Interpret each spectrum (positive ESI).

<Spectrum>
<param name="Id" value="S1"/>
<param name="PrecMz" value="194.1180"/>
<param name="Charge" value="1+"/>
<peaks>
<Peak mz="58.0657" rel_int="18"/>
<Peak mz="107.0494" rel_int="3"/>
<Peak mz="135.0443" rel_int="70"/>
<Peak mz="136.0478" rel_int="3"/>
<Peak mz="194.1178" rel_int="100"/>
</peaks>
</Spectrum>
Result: Tentatively (4-carboxyphenyl)methyl-trimethylazanium, C[N+](C)(C)Cc1ccc(C(=O)O)cc1 (C11H16NO2, [M]+). RT = 3.1 min.
Structure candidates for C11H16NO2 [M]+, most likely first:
- (4-carboxyphenyl)methyl-trimethylazanium, C[N+](C)(C)Cc1ccc(C(=O)O)cc1 58%
- (3-carboxyphenyl)methyl-trimethylazanium, C[N+](C)(C)Cc1cccc(C(=O)O)c1 6%
- not listed 36%
Peak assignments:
- m/z 58.0657 C3H8N+ (C8H8O2 lost)
- m/z 107.0494 C7H7O+ (C4H9NO lost)
- m/z 135.0443 C8H7O2+ (C3H9N lost)
- m/z 194.1178 precursor

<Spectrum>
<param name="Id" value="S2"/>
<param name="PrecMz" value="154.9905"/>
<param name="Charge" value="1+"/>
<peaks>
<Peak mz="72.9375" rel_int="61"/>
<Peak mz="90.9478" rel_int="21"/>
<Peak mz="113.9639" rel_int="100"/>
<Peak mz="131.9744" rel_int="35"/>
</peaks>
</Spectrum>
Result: Likely inorganic or metal-containing ion. RT = 3.1 min

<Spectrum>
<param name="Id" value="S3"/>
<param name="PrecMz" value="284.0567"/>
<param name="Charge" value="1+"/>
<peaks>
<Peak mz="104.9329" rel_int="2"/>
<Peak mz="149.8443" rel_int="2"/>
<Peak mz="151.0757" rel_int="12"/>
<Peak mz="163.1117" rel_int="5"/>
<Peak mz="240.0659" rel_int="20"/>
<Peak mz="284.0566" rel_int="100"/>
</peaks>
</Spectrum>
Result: Tentative composition C10H15NNaO5S+. This ion alone may not settle the call. RT = 3.2 min.
Peak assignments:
- m/z 151.0757 C9H11O2+ (CH4NNaO3S lost)
- m/z 240.0659 C9H15NNaO3S+ (CO2 lost)
- m/z 284.0566 precursor

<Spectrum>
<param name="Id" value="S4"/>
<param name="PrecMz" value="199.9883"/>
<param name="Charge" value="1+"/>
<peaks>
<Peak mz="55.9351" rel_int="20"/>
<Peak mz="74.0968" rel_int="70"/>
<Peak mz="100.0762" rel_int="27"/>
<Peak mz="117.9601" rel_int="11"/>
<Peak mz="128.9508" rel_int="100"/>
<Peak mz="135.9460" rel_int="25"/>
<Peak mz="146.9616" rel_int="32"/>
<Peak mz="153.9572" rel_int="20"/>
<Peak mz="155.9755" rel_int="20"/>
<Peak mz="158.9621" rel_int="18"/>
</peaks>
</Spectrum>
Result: Likely inorganic or metal-containing ion. RT = 3.2 min

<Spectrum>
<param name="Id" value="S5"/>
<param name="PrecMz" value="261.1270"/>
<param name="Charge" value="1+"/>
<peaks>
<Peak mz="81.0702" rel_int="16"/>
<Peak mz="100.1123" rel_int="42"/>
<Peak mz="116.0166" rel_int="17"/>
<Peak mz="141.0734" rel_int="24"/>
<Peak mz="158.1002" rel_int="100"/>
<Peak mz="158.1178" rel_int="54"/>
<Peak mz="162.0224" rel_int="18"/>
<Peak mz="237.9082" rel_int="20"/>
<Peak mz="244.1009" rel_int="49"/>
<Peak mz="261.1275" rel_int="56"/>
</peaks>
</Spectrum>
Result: Tentatively 2-[(2-pentyl-1,3-thiazolidine-4-carbonyl)amino]acetic acid, CCCCCC1NC(C(=O)NCC(=O)O)CS1 or a related isomer (C11H20N2O3S, [M+H]+). Class: Carboxylic acids and derivatives. RT = 3.2 min.
Structure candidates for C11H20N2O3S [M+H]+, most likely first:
- 2-[(2-pentyl-1,3-thiazolidine-4-carbonyl)amino]acetic acid, CCCCCC1NC(C(=O)NCC(=O)O)CS1 66%
- not listed 34%
Peak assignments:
- m/z 81.0702 C6H9+ (C5H12N2O3S lost)
- m/z 100.1123 C6H14N+ (C5H7NO3S lost)
- m/z 116.0166 C4H6NOS+ (C7H15NO2 lost)
- m/z 141.0734 C8H13S+ (C3H8N2O3 lost)
- m/z 158.1002 C8H16NS+ (C3H5NO3 lost)
- m/z 158.1178 C8H16NO2+ (C3H5NOS lost)
- m/z 162.0224 C5H8NO3S+ (C6H13N lost)
- m/z 244.1009 C11H18NO3S+ (NH3 lost)
- m/z 261.1275 precursor

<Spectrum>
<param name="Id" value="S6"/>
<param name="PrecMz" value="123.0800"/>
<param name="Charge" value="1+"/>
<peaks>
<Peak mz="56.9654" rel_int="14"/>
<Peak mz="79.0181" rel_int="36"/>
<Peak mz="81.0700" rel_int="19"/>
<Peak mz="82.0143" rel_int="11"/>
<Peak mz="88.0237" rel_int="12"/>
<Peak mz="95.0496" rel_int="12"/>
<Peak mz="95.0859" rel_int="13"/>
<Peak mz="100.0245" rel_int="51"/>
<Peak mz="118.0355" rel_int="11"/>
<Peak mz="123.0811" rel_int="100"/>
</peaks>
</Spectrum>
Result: C8H11O+; most likely C8H10O as [M+H]+. No structure assigned. RT = 3.2 min

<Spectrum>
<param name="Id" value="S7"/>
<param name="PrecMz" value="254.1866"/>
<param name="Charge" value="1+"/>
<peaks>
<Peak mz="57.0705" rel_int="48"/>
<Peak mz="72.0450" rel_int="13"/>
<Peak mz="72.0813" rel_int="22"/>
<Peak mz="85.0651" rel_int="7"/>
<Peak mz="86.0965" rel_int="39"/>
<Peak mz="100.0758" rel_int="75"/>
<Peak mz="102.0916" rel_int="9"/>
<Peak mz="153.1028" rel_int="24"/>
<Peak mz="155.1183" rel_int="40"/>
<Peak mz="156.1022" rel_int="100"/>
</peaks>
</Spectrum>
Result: Tentative composition C13H24N3O2+. This ion alone may not settle the call. RT = 3.2 min.
Peak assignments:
- m/z 57.0705 C4H9+ (C9H15N3O2 lost)
- m/z 72.0450 C3H6NO+ (C10H18N2O lost)
- m/z 72.0813 C4H10N+ (C9H14N2O2 lost)
- m/z 85.0651 C5H9O+ (C8H15N3O lost)
- m/z 86.0965 C5H12N+ (C8H12N2O2 lost)
- m/z 100.0758 C5H10NO+ (C8H14N2O lost)
- m/z 102.0916 C5H12NO+ (C8H12N2O lost)
- m/z 153.1028 C8H13N2O+ (C5H11NO lost)
- m/z 155.1183 C8H15N2O+ (C5H9NO lost)
- m/z 156.1022 C8H14NO2+ (C5H10N2 lost)

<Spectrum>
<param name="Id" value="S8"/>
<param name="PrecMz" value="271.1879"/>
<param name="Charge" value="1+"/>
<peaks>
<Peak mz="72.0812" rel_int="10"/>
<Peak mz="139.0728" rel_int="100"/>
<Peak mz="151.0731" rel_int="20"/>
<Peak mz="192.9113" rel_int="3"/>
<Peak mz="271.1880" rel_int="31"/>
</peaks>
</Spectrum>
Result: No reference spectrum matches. Formula: undetermined. Low-mass fragments fit 72.0812 C4H10N+. RT = 3.2 min

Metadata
Source: Mus musculus
Acquired on: Q Exactive
Study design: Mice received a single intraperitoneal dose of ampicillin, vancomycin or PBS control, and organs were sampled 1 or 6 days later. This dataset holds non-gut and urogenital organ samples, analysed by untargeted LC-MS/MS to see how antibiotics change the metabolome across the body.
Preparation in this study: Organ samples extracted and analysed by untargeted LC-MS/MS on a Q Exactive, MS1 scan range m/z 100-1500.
Sample metadata: material: brain; sex: female
Study: ABX 3D Mouse Plates 22-28
